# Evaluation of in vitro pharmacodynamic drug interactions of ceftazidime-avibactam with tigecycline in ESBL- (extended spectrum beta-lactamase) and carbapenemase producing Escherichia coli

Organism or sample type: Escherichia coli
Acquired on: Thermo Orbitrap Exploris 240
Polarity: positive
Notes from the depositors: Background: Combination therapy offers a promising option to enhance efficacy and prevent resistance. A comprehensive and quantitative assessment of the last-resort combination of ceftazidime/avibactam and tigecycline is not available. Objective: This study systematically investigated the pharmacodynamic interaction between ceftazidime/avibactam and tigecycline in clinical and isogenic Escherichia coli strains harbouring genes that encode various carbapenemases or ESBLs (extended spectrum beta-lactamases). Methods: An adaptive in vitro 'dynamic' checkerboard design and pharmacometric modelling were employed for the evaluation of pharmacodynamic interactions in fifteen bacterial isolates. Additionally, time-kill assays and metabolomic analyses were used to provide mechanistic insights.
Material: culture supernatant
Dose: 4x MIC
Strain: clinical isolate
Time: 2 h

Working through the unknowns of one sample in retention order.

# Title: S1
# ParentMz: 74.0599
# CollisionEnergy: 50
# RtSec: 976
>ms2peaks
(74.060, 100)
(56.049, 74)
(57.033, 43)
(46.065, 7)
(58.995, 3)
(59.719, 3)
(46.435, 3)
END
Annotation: Ion formula C3H8NO+; adduct and structure open. Possibly formed in the source.
Peak assignments: 46.065 = C2H8N+ loss of CO | 56.049 = C3H6N+ loss of H2O | 57.033 = C3H5O+ loss of NH3 | 74.060 = precursor

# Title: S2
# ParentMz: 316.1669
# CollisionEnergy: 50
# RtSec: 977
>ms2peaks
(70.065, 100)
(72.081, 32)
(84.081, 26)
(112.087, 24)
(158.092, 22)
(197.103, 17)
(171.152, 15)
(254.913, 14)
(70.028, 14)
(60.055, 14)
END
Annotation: Small ions: 158.092 C6H12N3O2+, 112.087 C5H10N3+, 84.081 C5H10N+, 72.081 C4H10N+, 70.065 C4H8N+, 70.028 C3H4NO+. No confident formula. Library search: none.

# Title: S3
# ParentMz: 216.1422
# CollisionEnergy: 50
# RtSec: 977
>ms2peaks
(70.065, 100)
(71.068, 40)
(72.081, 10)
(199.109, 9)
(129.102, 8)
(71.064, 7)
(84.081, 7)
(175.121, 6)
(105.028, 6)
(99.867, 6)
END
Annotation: C10H19N2O3+; most likely C10H18N2O3 as [M+H]+. No structure assigned. Likely class: Carboxylic acids and derivatives. The selected precursor is its M+1 isotope peak.

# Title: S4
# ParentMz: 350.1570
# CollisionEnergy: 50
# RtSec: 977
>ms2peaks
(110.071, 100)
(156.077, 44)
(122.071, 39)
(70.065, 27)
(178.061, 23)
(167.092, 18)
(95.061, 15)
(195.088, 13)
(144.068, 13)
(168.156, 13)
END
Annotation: Tentatively NCC(=O)NC(Cc1cnc[nH]1)C(=O)NC(Cc1cnc[nH]1)C(=O)O or a related isomer (C14H19N7O4, [M+H]+). Likely class: Carboxylic acids and derivatives.
Peak assignments: 70.065 = C4H8N+ | 95.061 = C5H7N2+ | 110.071 = C5H8N3+ | 122.071 = C6H8N3+ | 144.068 = C9H8N2+• | 156.077 = C6H10N3O2+ loss of C8H10N4O2 | 167.092 = C7H11N4O+ loss of C7H9N3O3 | 178.061 = C8H8N3O2+ loss of C6H12N4O2 | 195.088 = C8H11N4O2+ loss of C6H9N3O2
Possible structures for C14H19N7O4 [M+H]+ (probability): NCC(=O)NC(Cc1cnc[nH]1)C(=O)NC(Cc1cnc[nH]1)C(=O)O (0.26) | NC(Cc1cnc[nH]1)C(=O)NCC(=O)NC(Cc1cnc[nH]1)C(=O)O (0.14) | other (0.60)

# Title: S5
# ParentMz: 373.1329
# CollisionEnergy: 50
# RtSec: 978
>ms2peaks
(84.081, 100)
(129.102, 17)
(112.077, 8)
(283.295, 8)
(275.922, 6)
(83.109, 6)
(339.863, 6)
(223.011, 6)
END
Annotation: Small ions: 129.102 C6H13N2O+, 84.081 C5H10N+. Ranked ion formulas (unconfirmed): C26H17N2O+ 0.17; C18H21N4O3S+ 0.11. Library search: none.

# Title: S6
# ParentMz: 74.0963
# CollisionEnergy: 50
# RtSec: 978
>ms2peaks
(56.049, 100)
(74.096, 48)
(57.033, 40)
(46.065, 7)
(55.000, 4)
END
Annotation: Ion formula probably C4H12N+. The spectrum may be mixed.

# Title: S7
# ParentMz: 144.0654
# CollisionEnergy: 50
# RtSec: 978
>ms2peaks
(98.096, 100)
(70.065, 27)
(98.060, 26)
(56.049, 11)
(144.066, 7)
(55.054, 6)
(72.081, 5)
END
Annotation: C6H10NO3+; most likely C6H9NO3 as [M+H]+. No structure assigned. Some main peaks are unassigned, so the spectrum may be mixed. The spectrum may be mixed.

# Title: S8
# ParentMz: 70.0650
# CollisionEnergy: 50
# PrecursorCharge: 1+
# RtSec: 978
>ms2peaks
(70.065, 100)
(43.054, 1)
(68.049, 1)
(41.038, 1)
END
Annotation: Ion formula C4H8N+; adduct and structure open.
Peak assignments: 41.038 = C3H5+ loss of CH3N | 43.054 = C3H7+ loss of HCN | 70.065 = precursor

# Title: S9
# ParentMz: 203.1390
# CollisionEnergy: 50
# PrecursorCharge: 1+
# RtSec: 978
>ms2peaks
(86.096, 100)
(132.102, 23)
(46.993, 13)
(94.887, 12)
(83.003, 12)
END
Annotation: C9H19N2O3+; most likely C9H18N2O3 as [M+H]+. No structure assigned.
Peak assignments: 86.096 = C5H12N+ loss of C4H7NO3 | 132.102 = C6H14NO2+ loss of C3H5NO
Possible structures for C9H18N2O3 [M+H]+ (probability): Ala-Ile, CCC(C)C(NC(=O)C(C)N)C(=O)O (0.30) | Ala-Leu, CC(C)CC(NC(=O)C(C)N)C(=O)O (0.10) | other (0.60)

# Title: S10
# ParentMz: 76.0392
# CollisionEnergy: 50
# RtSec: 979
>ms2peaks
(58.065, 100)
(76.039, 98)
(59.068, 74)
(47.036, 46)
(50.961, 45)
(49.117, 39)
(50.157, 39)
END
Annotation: Ion formula probably C2H6NO2+. Some main peaks are unassigned, so the spectrum may be mixed.

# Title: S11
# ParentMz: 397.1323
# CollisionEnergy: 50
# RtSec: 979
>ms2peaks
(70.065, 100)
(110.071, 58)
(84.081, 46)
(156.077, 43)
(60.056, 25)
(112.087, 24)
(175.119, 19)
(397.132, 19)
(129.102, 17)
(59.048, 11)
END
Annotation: Ranked ion formulas (unconfirmed): C20H21N4O3S+ 0.78. If right, neutral C20H20N4O3S, [M+H]+. Assuming C20H21N4O3S+: assigned ions: 156.077 C6H10N3O2+, 129.102 C6H13N2O+, 112.087 C5H10N3+, 110.071 C5H8N3+, 84.081 C5H10N+, 70.065 C4H8N+. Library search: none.

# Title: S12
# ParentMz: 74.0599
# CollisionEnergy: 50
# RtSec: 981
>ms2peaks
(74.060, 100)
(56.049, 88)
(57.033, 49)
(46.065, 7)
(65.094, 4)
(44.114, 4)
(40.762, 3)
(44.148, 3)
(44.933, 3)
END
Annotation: C3H8NO+; most likely C3H7NO as [M+H]+. No structure assigned.
Peak assignments: 46.065 = C2H8N+ loss of CO | 56.049 = C3H6N+ loss of H2O | 57.033 = C3H5O+ loss of NH3 | 74.060 = precursor
Possible structures for C3H7NO [M+H]+ (probability): Aminoacetone, CC(=O)CN (0.39) | Propanamide, CCC(N)=O (0.09) | 2-aminoprop-2-en-1-ol, C=C(N)CO (0.03) | other (0.49)

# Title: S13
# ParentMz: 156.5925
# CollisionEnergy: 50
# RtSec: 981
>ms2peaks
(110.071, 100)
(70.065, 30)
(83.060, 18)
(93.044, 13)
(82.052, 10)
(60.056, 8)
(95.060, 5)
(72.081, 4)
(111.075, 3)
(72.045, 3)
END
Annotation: No confident formula. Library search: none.

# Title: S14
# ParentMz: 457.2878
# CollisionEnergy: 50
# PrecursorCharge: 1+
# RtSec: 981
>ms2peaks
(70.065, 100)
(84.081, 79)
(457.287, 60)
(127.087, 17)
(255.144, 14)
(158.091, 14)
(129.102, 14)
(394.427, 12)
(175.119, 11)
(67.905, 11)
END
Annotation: Ion formula probably C19H37N8O5+.
Peak assignments: 70.065 = C4H8N+ | 84.081 = C5H10N+ | 127.087 = C6H11N2O+ | 129.102 = C6H13N2O+ | 175.119 = C6H15N4O2+ | 255.144 = C11H19N4O3+ | 457.287 = precursor

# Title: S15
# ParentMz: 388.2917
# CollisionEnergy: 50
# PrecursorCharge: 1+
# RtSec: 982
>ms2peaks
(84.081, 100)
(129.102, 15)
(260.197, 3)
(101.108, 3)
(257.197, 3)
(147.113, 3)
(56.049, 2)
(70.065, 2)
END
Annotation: C18H38N5O4+; most likely C18H37N5O4 as [M+H]+. No structure assigned.
Peak assignments: 84.081 = C5H10N+ | 129.102 = C6H13N2O+
Possible structures for C18H37N5O4 [M+H]+ (probability): lysylleucyllysine, CC(C)CC(NC(=O)C(N)CCCCN)C(=O)NC(CCCCN)C(=O)O (0.13) | leucyllysyllysine, CC(C)CC(N)C(=O)NC(CCCCN)C(=O)NC(CCCCN)C(=O)O (0.04) | lysylisoleucyllysine, CCC(C)C(NC(=O)C(N)CCCCN)C(=O)NC(CCCCN)C(=O)O (0.04) | other (0.79)

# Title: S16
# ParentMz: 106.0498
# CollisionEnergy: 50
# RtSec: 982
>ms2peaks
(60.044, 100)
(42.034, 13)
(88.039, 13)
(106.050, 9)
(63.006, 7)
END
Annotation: [M+H]+ of C3H7NO3, probably SERINE, NC(CO)C(=O)O. Likely class: Carboxylic acids and derivatives.
Peak assignments: 42.034 = C2H4N+ loss of CH2O2 + H2O | 60.044 = C2H6NO+ loss of CH2O2 | 88.039 = C3H6NO2+ loss of H2O | 106.050 = precursor
Possible structures for C3H7NO3 [M+H]+ (probability): SERINE, NC(CO)C(=O)O (0.72) | other (0.28)

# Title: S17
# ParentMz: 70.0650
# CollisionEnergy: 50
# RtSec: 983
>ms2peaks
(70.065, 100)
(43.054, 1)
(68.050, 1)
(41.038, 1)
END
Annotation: Ion formula C4H8N+; adduct and structure open.
Peak assignments: 41.038 = C3H5+ loss of CH3N | 43.054 = C3H7+ loss of HCN | 70.065 = precursor

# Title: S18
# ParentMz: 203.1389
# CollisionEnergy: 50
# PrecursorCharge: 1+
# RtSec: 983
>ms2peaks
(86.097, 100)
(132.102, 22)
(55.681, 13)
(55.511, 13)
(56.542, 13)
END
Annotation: C9H19N2O3+; most likely C9H18N2O3 as [M+H]+. No structure assigned. Likely class: Carboxylic acids and derivatives.
Peak assignments: 86.097 = C5H12N+ loss of C4H7NO3 | 132.102 = C6H14NO2+ loss of C3H5NO
Possible structures for C9H18N2O3 [M+H]+ (probability): Ala-Leu, CC(C)CC(NC(=O)C(C)N)C(=O)O (0.39) | Ala-Ile, CCC(C)C(NC(=O)C(C)N)C(=O)O (0.10) | other (0.51)

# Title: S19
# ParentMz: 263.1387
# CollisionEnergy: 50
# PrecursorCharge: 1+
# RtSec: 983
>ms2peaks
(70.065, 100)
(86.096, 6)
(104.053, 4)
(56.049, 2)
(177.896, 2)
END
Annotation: C14H19N2O3+; most likely C14H18N2O3 as [M+H]+. No structure assigned. A better scan would help confirm this.
Peak assignments: 70.065 = C4H8N+ loss of C10H11NO3 | 86.096 = C5H12N+ loss of C9H7NO3
Possible structures for C14H18N2O3 [M+H]+ (probability): Prolylyphenylalanine, O=C(O)C(Cc1ccccc1)NC(=O)C1CCCN1 (0.38) | other (0.62)

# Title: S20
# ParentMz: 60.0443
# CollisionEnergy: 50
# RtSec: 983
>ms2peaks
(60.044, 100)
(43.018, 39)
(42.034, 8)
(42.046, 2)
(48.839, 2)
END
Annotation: Ion formula C2H6NO+; adduct and structure open. Possibly formed in the source.
Peak assignments: 42.034 = C2H4N+ loss of H2O | 43.018 = C2H3O+ loss of NH3 | 60.044 = precursor

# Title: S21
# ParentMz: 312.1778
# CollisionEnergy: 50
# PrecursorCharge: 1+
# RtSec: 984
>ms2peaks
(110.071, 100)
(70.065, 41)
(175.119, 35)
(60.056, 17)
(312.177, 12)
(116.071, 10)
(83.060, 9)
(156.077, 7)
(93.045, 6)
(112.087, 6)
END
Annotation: Tentatively arginylhistidine, N=C(N)NCCCC(N)C(=O)NC(Cc1cnc[nH]1)C(=O)O or a related isomer (C12H21N7O3, [M+H]+). Likely class: Carboxylic acids and derivatives.
Peak assignments: 70.065 = C4H8N+ | 83.060 = C4H7N2+ | 93.045 = C5H5N2+ | 110.071 = C5H8N3+ | 112.087 = C5H10N3+ | 116.071 = C5H10NO2+ loss of C7H12N6O | 156.077 = C6H10N3O2+ loss of C6H12N4O | 175.119 = C6H15N4O2+ loss of C6H7N3O | 312.177 = precursor
Possible structures for C12H21N7O3 [M+H]+ (probability): arginylhistidine, N=C(N)NCCCC(N)C(=O)NC(Cc1cnc[nH]1)C(=O)O (0.32) | histidylarginine, NC(N)=NCCCC(NC(=O)C(N)Cc1cnc[nH]1)C(=O)O (0.05) | other (0.63)

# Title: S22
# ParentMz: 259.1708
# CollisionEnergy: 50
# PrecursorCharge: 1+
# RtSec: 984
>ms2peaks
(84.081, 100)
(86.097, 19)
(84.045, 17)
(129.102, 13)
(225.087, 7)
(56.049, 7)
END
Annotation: Small ions: 56.049 C3H6N+. No confident formula. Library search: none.

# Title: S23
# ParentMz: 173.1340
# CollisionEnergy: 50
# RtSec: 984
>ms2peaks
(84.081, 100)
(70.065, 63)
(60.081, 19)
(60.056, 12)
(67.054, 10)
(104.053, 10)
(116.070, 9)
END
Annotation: Small ions: 67.054 C5H7+. No confident formula. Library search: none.

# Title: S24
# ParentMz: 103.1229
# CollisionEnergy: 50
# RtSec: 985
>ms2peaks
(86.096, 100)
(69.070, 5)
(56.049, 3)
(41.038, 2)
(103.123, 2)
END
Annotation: [M+H]+ of C5H14N2, probably Cadaverine, NCCCCCN. Likely class: Organonitrogen compounds.
Peak assignments: 86.096 = C5H12N+ loss of NH3 | 103.123 = precursor
Possible structures for C5H14N2 [M+H]+ (probability): Cadaverine, NCCCCCN (0.86) | other (0.14)

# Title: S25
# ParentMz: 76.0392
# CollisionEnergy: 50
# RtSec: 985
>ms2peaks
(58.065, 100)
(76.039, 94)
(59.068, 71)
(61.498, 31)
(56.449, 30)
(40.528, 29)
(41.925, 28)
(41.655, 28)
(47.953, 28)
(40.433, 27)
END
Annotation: Ion formula probably C2H6NO2+. Some main peaks are unassigned, so the spectrum may be mixed.

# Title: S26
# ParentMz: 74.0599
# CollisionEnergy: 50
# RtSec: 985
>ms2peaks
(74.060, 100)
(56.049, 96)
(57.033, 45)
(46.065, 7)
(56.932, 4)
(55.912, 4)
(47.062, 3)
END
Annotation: C3H8NO+; most likely C3H7NO as [M+H]+. No structure assigned.
Peak assignments: 46.065 = C2H8N+ loss of CO | 56.049 = C3H6N+ loss of H2O | 57.033 = C3H5O+ loss of NH3 | 74.060 = precursor
Possible structures for C3H7NO [M+H]+ (probability): Aminoacetone, CC(=O)CN (0.39) | Propanamide, CCC(N)=O (0.09) | 2-aminoprop-2-en-1-ol, C=C(N)CO (0.03) | other (0.49)

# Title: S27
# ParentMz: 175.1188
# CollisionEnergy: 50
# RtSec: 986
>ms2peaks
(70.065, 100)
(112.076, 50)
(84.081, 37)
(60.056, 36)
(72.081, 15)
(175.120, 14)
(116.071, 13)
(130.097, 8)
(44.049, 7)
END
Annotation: [M+H]+ of C6H14N4O2, probably Arginine, NC(N)=NCCCC(N)C(=O)O. Likely class: Carboxylic acids and derivatives. The spectrum may be mixed.
Peak assignments: 44.049 = C2H6N+ loss of C4H9N3O2 | 70.065 = C4H8N+ loss of C2H7N3O2 | 72.081 = C4H10N+ loss of C2H5N3O2 | 84.081 = C5H10N+ loss of CH5N3O2 | 116.071 = C5H10NO2+ loss of CH5N3 | 130.097 = C5H12N3O+ loss of CH3NO | 175.120 = precursor
Possible structures for C6H14N4O2 [M+H]+ (probability): Arginine, NC(N)=NCCCC(N)C(=O)O (0.79) | other (0.21)

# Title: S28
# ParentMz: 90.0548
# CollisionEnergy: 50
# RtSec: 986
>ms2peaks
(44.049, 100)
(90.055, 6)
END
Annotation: Tentatively Alanine, CC(N)C(=O)O (C3H7NO2, [M+H]+).
Peak assignments: 44.049 = C2H6N+ loss of CH2O2 | 90.055 = precursor
Possible structures for C3H7NO2 [M+H]+ (probability): Alanine, CC(N)C(=O)O (0.51) | Sarcosine, CNCC(=O)O (0.13) | other (0.36)

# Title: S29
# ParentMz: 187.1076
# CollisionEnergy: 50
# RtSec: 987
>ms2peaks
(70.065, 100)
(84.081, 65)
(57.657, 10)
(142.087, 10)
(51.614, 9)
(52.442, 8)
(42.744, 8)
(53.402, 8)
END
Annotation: C8H15N2O3+; most likely C8H14N2O3 as [M+H]+. No structure assigned. The spectrum may be mixed.
Peak assignments: 70.065 = C4H8N+ loss of C4H7NO3 | 84.081 = C5H10N+ loss of C3H5NO3 | 142.087 = C7H12NO2+ loss of CH3NO
Possible structures for C8H14N2O3 [M+H]+ (probability): Alanyl-proline, CC(N)C(=O)N1CCCC1C(=O)O (0.14) | H-pro-ala-oh, CC(NC(=O)C1CCCN1)C(=O)O (0.04) | other (0.82)

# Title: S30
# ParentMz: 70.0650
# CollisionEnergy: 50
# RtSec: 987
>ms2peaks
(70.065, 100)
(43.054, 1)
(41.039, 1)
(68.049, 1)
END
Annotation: Ion formula C4H8N+; adduct and structure open.
Peak assignments: 41.039 = C3H5+ loss of CH3N | 43.054 = C3H7+ loss of HCN | 70.065 = precursor
